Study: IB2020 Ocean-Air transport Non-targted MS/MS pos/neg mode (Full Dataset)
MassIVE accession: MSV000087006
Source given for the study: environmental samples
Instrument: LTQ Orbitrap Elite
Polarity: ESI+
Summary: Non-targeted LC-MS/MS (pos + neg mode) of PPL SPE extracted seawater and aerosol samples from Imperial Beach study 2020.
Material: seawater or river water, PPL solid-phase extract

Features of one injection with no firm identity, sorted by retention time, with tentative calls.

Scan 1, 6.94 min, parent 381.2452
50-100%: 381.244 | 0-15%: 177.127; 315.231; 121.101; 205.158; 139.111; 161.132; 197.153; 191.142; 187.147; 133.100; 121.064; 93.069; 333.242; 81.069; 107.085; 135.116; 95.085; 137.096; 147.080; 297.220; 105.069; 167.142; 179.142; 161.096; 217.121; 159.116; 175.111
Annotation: Losses from the precursor: CH4S to 333.242. Candidate ion formulas, none certain: C22H37O3S+, score 0.75. Assuming C22H37O3S+: fragments: 333.242 C21H33O3+, 315.231 C21H31O2+, 297.220 C21H29O+, 217.121 C14H17O2+, 205.158 C14H21O+, 197.153 C12H21O2+, 191.142 C13H19O+, 187.147 C14H19+, 179.142 C12H19O+, 177.127 C12H17O+, 175.111 C12H15O+, 167.142 C11H19O+, 161.132 C12H17+, 161.096 C11H13O+, 159.116 C12H15+, 147.080 C10H11O+, 139.111 C9H15O+, 137.096 C9H13O+, 135.116 C10H15+, 133.100 C10H13+, 121.101 C9H13+, 121.064 C8H9O+, 107.085 C8H11+, 105.069 C8H9+, 95.085 C7H11+, 93.069 C7H9+, 81.069 C6H9+. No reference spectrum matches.

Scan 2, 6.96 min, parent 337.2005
50-100%: 337.201 [C19H29O5+ (precursor)]; 235.132 [C14H19O3+] | 0-15%: 151.075 [C9H11O2+]; 305.175; 97.028 [C5H5O2+]; 207.137 [C13H19O2+]; 319.191; 189.126 [C13H17O+]; 129.054 [C6H9O3+]; 249.109; 287.163 [C18H23O3+ (loss of CH6O2)]; 305.139; 319.156; 161.096; 191.142; 259.131; 209.153; 231.137; 231.101; 179.106; 217.122; 281.139; 245.154; 245.118; 175.112; 301.181; 269.231; 277.143
Annotation: C19H29O5+; most likely C19H28O5 as [M+H]+. No structure assigned.

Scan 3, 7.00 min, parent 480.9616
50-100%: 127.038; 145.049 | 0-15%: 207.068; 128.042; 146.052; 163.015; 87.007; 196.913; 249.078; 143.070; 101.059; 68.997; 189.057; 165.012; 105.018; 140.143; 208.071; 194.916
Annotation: Low-mass fragments fit 145.049 C6H9O4+, 127.038 C6H7O3+. Formula: undetermined. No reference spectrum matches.

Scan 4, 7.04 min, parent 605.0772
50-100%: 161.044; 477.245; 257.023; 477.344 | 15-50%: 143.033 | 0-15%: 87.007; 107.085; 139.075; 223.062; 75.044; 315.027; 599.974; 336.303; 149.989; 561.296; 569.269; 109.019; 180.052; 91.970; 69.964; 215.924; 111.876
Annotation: Low-mass fragments fit 161.044 C6H9O5+, 139.075 C8H11O2+, 107.085 C8H11+, 87.007 C3H3O3+, 75.044 C3H7O2+. Formula: undetermined. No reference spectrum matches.

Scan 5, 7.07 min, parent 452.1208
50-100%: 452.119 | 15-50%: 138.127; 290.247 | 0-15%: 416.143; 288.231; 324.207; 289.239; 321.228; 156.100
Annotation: Losses from the precursor: HCl to 416.143. Low-mass fragments fit 138.127 C9H16N+. Formula: undetermined. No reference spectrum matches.

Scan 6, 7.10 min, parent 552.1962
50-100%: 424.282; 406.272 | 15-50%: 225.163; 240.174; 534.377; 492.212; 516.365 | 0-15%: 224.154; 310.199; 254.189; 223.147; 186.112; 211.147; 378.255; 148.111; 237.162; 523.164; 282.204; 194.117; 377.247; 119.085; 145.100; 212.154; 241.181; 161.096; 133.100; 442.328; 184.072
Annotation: Low-mass fragments fit 148.111 C10H14N+, 119.085 C9H11+. Formula: undetermined. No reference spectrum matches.

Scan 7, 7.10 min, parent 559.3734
50-100%: 559.371 [C32H51N2O6+ (precursor)] | 0-15%: 541.361 [C32H49N2O5+ (loss of H2O)]; 123.080 [C8H11O+]; 81.070 [C6H9+]; 527.219; 191.107 [C12H15O2+]; 201.124; 189.127 [C13H17O+]; 221.117 [C13H17O3+]; 123.117 [C9H15+]; 151.075 [C9H11O2+]; 394.767; 497.245; 71.071; 185.133; 65.015; 159.116 [C12H15+]; 166.985; 99.044 [C5H7O2+]; 412.178; 309.148; 115.090; 362.943; 327.316; 312.124; 369.079; 296.786; 373.116
Annotation: Best ion formula, uncertain: C32H51N2O6+.

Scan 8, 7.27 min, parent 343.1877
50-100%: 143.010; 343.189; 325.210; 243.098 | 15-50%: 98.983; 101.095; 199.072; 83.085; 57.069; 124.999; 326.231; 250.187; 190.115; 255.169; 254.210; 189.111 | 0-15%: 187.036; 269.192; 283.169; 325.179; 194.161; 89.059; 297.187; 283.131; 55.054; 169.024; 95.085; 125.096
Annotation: Low-mass fragments fit 125.096 C8H13O+, 101.095 C6H13O+, 95.085 C7H11+, 89.059 C4H9O2+, 83.085 C6H11+, 57.069 C4H9+, 55.054 C4H7+. Formula: undetermined. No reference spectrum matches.

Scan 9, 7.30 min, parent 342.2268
50-100%: 85.028 [C4H5O2+]; 123.116 [C9H15+]; 283.189 [C16H27O4+ (loss of C2H5NO)]; 140.142 [C9H18N+] | 15-50%: 58.065 [C3H8N+]; 157.048 [C7H9O4+]; 324.161; 90.054 [C3H8NO2+]; 324.204; 333.993; 296.169; 314.180; 326.690; 185.019; 81.069 [C6H9+]; 282.155; 163.147 [C12H19+]; 263.733; 233.782; 79.885 | 0-15%: 330.759; 265.174; 296.133; 249.182; 240.144; 119.882; 185.912; 66.017
Annotation: Best ion formula, uncertain: C18H32NO5+.

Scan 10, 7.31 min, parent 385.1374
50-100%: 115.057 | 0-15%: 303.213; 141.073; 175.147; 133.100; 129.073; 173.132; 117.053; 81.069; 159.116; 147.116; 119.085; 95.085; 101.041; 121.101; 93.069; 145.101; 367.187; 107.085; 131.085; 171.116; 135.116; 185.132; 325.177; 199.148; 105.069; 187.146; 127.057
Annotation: Low-mass fragments fit 173.132 C13H17+, 133.100 C10H13+, 81.069 C6H9+. Formula: undetermined. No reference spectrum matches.

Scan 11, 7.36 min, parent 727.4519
50-100%: 727.450 [C41H63N2O9+ (precursor)] | 15-50%: 709.440 [C41H61N2O8+ (loss of H2O)] | 0-15%: 710.443; 691.417; 143.033 [C6H7O4+]; 274.264; 170.943; 141.054 [C7H9O3+]; 82.064 [C5H8N+]; 123.079 [C8H11O+]; 212.165; 285.217 [C15H29N2O3+]; 365.947; 173.067; 79.906
Annotation: C41H63N2O9+; most likely C41H62N2O9 as [M+H]+. No structure assigned. This scan alone may not settle the call.

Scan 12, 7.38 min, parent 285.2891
50-100%: 240.231 [C15H30NO+ (loss of C2H7N)]; 285.289 [C17H37N2O+ (precursor)] | 0-15%: 241.235; 86.096
Annotation: Best ion formula, uncertain: C17H37N2O+.
Ranked candidates for C17H36N2O [M+H]+: N-[3-(Dimethylamino)propyl]dodecanamide, CCCCCCCCCCCC(=O)NCCCN(C)C (0.14) | something else (0.86)

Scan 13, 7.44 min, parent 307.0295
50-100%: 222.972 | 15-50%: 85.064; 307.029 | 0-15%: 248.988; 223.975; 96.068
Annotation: Candidate ion formulas, none certain: C14H12ClN2O2S+, score 0.61. If right, neutral C14H11ClN2O2S, [M+H]+. Assuming C14H12ClN2O2S+: assigned ions: 248.988 C11H6ClN2OS+, 222.972 C9H4ClN2OS+. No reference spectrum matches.

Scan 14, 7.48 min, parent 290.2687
50-100%: 290.268 [C16H36NO3+ (precursor)] | 0-15%: 242.248 [C15H32NO+ (loss of CH4O2)]; 122.081 [C4H12NO3+]; 243.251; 74.060 [C3H8NO+]; 272.258 [C16H34NO2+ (loss of H2O)]; 118.086 [C5H12NO2+]
Annotation: C16H36NO3+; most likely C16H35NO3 as [M+H]+. No structure assigned. Class: Organonitrogen compounds.
Ranked candidates for C16H35NO3 [M+H]+: N,N-bis(2-hydroxyethyl)dodecan-1-amine oxide, CCCCCCCCCCCC[N+]([O-])(CCO)CCO (0.46) | something else (0.54)

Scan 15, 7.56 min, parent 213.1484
50-100%: 195.137 [C12H19O2+ (loss of H2O)] | 15-50%: 213.148 [C12H21O3+ (precursor)] | 0-15%: 139.111 [C9H15O+ (loss of C3H6O2)]; 121.101 [C9H13+ (loss of C3H8O3)]; 149.132 [C11H17+ (loss of CH2O2 + H2O)]; 125.059 [C7H9O2+ (loss of C5H12O)]; 167.142 [C11H19O+ (loss of CH2O2)]; 139.075 [C8H11O2+ (loss of C4H10O)]; 177.126 [C12H17O+ (loss of 2 H2O)]; 83.084; 129.054 [C6H9O3+ (loss of C6H12)]; 135.116; 153.091; 111.080; 111.116; 185.096; 185.132; 97.064; 137.095; 93.068; 157.100; 69.068; 107.085; 97.100; 153.127; 101.023; 95.085; 171.116
Annotation: C12H21O3+; most likely C12H20O3 as [M+H]+. No structure assigned. This scan alone may not settle the call.
Ranked candidates for C12H20O3 [M+H]+: 5-hexyl-4-hydroxy-3,5-dimethylfuran-2-one, CCCCCCC1(C)OC(=O)C(C)=C1O (0.11) | CCCC(C)C1OC(=O)C(C)=C(O)C1C (in silico) (0.05) | Alkyldihydropyrone C, CCC(C)CCC1CC(O)=C(C)C(=O)O1 (0.04) | Alkyldihydropyrone D, CC1=C(O)CC(CCCC(C)C)OC1=O (0.04) | something else (0.76)

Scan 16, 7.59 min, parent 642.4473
50-100%: 624.434 [C37H58N3O5+ (loss of H2O)]; 642.446 [C37H60N3O6+ (precursor)]; 166.122 [C10H16NO+] | 15-50%: 606.424 [C37H56N3O4+ (loss of 2 H2O)]; 164.143 [C11H18N+]; 290.210 [C18H28NO2+]; 272.200 [C18H26NO+]; 625.439 | 0-15%: 168.138 [C10H18NO+]; 150.127 [C10H16N+]; 318.205 [C19H28NO3+]; 98.096 [C6H12N+]; 182.153 [C11H20NO+]; 607.428; 459.321 [C27H43N2O4+]; 527.344 [C31H47N2O5+]; 162.127 [C11H16N+]; 122.096 [C8H12N+]; 300.195 [C19H26NO2+]; 184.133 [C10H18NO2+]; 148.111 [C10H14N+]; 289.227 [C18H29N2O+]; 114.091 [C6H12NO+]; 124.111 [C8H14N+]; 192.137 [C12H18NO+]; 124.075 [C7H10NO+]; 307.237 [C18H31N2O2+]; 112.112 [C7H14N+]
Annotation: C37H60N3O6+; most likely C37H59N3O6 as [M+H]+. No structure assigned.

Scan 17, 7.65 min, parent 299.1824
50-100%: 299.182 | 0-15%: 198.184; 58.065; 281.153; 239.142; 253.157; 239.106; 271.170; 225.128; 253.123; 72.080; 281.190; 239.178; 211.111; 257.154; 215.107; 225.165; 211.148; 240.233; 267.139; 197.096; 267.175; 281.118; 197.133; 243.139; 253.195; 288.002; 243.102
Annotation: Low-mass fragments fit 72.080 C4H10N+, 58.065 C3H8N+. Formula: undetermined. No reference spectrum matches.

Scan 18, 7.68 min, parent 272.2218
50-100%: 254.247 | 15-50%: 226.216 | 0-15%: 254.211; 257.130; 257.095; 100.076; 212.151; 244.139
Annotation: Best ion formula, uncertain: C15H30NO3+.

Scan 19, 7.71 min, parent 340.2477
50-100%: 90.054 [C3H8NO2+]; 251.200 [C16H27O2+ (loss of C3H7NO2)] | 15-50%: 280.226 [C17H30NO2+ (loss of C2H4O2)]; 233.189 [C16H25O+] | 0-15%: 109.101 [C8H13+]; 95.085 [C7H11+]; 215.178 [C16H23+]; 340.251; 308.220 [C18H30NO3+ (loss of CH4O)]; 121.101 [C9H13+]; 81.069 [C6H9+]; 135.116 [C10H15+]; 322.241; 123.116 [C9H15+]; 149.132 [C11H17+]; 133.101; 107.085; 159.116; 147.116; 145.101; 256.154; 83.085; 161.132; 265.178; 139.111; 187.133; 151.111; 111.080
Annotation: Tentatively the lipid FA 16:2;O amide of alanine (C19H33NO4, [M+H]+).
